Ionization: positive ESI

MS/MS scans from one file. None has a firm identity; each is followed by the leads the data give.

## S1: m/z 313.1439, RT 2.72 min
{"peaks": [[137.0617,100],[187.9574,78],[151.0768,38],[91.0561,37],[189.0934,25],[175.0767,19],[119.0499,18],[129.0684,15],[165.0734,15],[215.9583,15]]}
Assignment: Peaks explained: 189.0934 C12H13O2+, 151.0768 C9H11O2+, 137.0617 C8H9O2+. Ion C19H21O4+, likely [M+H]+ of C19H20O4; structure open.

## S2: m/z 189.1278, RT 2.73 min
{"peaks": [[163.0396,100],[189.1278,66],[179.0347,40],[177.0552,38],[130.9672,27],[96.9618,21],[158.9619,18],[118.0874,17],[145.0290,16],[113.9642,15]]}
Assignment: Tentative composition C13H17O+. Another ion of the same compound would help confirm this. Some main peaks are unassigned, so the spectrum may be mixed.

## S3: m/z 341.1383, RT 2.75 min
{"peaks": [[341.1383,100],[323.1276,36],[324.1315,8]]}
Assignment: Neutral losses: H2O to 323.1276. [M+H-H2O]+ of C20H22O6; a weak lead is COc1ccc(C2OCC3C(c4ccc(OC)c(O)c4)OCC23)cc1O or something close to it. This scan alone may not settle the call.
Possible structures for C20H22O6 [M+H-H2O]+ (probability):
  COc1ccc(C2OCC3C(c4ccc(OC)c(O)c4)OCC23)cc1O: 0.29
  pinoresinol, COc1cc(C2OCC3C(c4ccc(O)c(OC)c4)OCC23)ccc1O: 0.22
  COc1cc(C2c3cc(O)c(OC)cc3C(O)C3COCC23)ccc1O: 0.03
  COc1cc(C2c3cc(O)c(OC)cc3CC3C(O)OCC23)ccc1O: 0.03
  other: 0.43

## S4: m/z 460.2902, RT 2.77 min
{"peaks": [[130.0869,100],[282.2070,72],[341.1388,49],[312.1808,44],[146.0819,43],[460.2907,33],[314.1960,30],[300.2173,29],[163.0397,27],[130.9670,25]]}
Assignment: By mass alone: 146.0819 C6H12NO3+.

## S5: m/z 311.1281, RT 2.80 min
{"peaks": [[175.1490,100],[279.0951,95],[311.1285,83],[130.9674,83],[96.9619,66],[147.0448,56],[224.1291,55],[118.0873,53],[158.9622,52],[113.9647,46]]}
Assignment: Ion formula C19H19O4+; adduct and structure open. This scan alone may not settle the call. Some main peaks are unassigned, so the spectrum may be mixed.

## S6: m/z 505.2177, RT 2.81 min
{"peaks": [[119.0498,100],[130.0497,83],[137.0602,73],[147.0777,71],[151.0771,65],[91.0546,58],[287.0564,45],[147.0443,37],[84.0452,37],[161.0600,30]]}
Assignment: By mass alone: 91.0546 C7H7+, 84.0452 C4H6NO+.

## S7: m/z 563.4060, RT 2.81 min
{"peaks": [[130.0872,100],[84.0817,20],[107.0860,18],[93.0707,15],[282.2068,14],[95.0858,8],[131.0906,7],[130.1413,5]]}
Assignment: Main product ions: 130.0872 C6H12NO2+, 107.0860 C8H11+, 84.0817 C5H10N+. Tentative composition C32H55N2O6+.

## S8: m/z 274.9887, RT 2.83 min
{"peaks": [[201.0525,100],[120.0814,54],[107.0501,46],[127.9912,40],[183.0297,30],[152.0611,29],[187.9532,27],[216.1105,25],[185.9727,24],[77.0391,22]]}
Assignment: Not annotated.

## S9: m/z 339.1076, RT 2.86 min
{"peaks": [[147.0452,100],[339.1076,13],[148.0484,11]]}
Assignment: [M+H]+ of C16H18O8; a weak lead is O=C(C=Cc1ccc(O)cc1)OC1CC(O)(C(=O)O)CC(O)C1O or something close to it. Another ion of the same compound would help confirm this.

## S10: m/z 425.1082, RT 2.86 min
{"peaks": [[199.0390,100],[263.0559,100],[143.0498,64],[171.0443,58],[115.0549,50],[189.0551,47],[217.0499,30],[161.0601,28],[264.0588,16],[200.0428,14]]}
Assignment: Neutral losses: C6H10O5 to 263.0559. [M+H]+ of C19H20O11; a weak lead is O=c1oc(C=Cc2ccc(O)c(O)c2)cc(O)c1OC1OC(CO)C(O)C(O)C1O or something close to it.
Possible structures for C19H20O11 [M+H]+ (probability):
  O=c1oc(C=Cc2ccc(O)c(O)c2)cc(O)c1OC1OC(CO)C(O)C(O)C1O: 0.16
  O=c1oc(C=Cc2ccc(O)c(O)c2)cc(OC2OC(CO)C(O)C(O)C2O)c1O (in silico): 0.04
  other: 0.80

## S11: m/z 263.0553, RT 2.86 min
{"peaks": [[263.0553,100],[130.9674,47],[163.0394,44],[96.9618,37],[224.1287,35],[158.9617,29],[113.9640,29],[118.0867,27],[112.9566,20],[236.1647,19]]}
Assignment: Ion formula C13H11O6+; adduct and structure open. This scan alone may not settle the call. Some main peaks are unassigned, so the spectrum may be mixed.

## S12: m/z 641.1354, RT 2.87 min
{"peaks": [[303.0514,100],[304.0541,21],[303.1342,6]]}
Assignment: [M+H]+ of C27H28O18; a weak lead is Nelumboside, O=C(O)C1OC(Oc2c(-c3ccc(O)c(O)c3)oc3cc(O)cc(O)c3c2=O)C(O)C(O)C1OC1OC(CO)C(O)C(O)C1O or something close to it. Class: Flavonoids.

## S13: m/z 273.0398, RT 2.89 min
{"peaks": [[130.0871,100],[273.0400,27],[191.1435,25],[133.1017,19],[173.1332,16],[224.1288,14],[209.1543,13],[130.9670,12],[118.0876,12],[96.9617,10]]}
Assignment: Ion formula C14H9O6+; adduct and structure open. This scan alone may not settle the call. Some main peaks are unassigned, so the spectrum may be mixed.

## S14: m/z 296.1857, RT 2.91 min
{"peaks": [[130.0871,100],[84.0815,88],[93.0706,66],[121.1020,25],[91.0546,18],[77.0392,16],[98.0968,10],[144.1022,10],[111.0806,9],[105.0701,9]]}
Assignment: Fragments: 130.0871 C6H12NO2+, 84.0815 C5H10N+. Ion C16H26NO4+, likely [M+H]+ of C16H25NO4; structure open. Class: Carboxylic acids and derivatives.

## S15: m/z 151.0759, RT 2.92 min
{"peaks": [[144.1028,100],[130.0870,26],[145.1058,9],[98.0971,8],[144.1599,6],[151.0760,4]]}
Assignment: Ion formula C9H11O2+; adduct and structure open. This scan alone may not settle the call. Some main peaks are unassigned, so the spectrum may be mixed.

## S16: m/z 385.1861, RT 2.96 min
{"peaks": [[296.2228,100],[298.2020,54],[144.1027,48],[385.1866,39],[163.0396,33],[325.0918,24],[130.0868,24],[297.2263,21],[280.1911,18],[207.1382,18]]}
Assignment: Ion formula C19H29O8+; adduct and structure open. This scan alone may not settle the call. Some main peaks are unassigned, so the spectrum may be mixed.

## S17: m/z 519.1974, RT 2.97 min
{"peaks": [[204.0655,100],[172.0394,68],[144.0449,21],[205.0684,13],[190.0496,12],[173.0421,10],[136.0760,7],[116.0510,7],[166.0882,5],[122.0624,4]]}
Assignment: By mass alone: 166.0882 C9H12NO2+, 116.0510 C8H6N+.

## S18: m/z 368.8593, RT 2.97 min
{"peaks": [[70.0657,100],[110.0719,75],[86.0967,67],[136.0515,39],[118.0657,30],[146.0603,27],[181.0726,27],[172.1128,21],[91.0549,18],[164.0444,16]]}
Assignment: By mass alone: 118.0657 C8H8N+, 91.0549 C7H7+, 86.0967 C5H12N+, 70.0657 C4H8N+.

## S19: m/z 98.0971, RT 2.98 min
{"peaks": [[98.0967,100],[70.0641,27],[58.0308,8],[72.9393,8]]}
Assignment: Tentative composition C6H12N+. Possibly formed in the source.

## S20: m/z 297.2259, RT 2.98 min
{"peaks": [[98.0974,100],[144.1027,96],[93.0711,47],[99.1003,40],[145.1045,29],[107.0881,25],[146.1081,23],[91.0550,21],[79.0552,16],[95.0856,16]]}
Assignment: By mass alone: 98.0974 C6H12N+, 95.0856 C7H11+, 93.0711 C7H9+, 91.0550 C7H7+, 79.0552 C6H7+.

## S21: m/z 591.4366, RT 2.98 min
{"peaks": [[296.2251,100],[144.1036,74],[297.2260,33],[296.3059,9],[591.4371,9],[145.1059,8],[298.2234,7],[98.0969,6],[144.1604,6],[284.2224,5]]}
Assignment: Tentative composition C34H59N2O6+. This scan alone may not settle the call.

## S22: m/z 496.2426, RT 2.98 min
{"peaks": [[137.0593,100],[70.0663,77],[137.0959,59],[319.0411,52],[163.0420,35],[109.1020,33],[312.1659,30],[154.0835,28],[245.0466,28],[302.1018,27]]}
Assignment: Tentative composition C22H34N5O8+. The call may need more than this one scan.

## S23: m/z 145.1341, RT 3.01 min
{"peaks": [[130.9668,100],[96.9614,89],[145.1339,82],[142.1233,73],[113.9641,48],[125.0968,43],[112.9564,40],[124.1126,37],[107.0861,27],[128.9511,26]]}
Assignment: Ion C7H17N2O+, likely [M+H]+ of C7H16N2O; structure open. Some main peaks are unassigned, so the spectrum may be mixed.

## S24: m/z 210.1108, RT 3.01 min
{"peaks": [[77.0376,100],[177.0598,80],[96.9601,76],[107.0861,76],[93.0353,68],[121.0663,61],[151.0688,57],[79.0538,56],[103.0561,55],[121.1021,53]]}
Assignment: Tentative composition C9H17NNaO3+. Another ion of the same compound would help confirm this.

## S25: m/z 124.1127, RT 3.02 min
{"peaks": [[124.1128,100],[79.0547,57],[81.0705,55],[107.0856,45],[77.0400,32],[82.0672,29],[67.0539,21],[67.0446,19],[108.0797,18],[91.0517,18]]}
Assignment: Neutral losses: NH3 to 107.0856, C3H6 to 82.0672, C2H7N to 79.0547. Tentative composition C8H14N+. The call may need more than this one scan.

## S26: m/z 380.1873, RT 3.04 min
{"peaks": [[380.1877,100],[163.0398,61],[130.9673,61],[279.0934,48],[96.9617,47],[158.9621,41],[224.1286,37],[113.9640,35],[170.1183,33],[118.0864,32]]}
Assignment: By mass alone: 118.0864 C5H12NO2+.

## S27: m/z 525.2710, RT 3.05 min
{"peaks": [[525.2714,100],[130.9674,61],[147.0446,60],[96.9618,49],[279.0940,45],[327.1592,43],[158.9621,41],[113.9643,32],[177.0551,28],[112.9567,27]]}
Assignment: Tentative composition C28H37N4O6+. This scan alone may not settle the call.

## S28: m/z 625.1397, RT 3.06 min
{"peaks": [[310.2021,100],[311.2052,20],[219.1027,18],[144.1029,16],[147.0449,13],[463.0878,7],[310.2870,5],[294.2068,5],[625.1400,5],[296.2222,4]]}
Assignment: Ion formula C27H29O17+; adduct and structure open. This scan alone may not settle the call. Some main peaks are unassigned, so the spectrum may be mixed.

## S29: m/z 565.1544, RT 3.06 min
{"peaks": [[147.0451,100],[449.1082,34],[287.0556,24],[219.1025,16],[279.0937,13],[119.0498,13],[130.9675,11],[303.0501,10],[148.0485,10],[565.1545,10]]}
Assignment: Main product ions: 449.1082 C21H21O11+, 303.0501 C15H11O7+, 287.0556 C15H11O6+, 219.1025 C13H15O3+, 147.0451 C9H7O2+, 119.0498 C8H7O+. Tentative composition C26H29O14+.

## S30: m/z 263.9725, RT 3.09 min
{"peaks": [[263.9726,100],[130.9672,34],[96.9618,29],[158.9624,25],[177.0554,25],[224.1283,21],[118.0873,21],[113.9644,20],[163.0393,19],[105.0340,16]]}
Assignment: Reads as iron adduct ion (FeC10H8O5+).
